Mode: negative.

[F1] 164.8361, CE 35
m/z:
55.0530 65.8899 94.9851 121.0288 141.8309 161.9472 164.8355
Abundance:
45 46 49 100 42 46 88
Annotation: Likely inorganic or metal-containing ion. tR 0.8 min.

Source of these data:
Organism or sample type: Vibrio cholerae
Instrument: Thermo Fusion Orbitrap
Method: hilic neg
Material: bacterial cells
Strain: N16961 background
Sample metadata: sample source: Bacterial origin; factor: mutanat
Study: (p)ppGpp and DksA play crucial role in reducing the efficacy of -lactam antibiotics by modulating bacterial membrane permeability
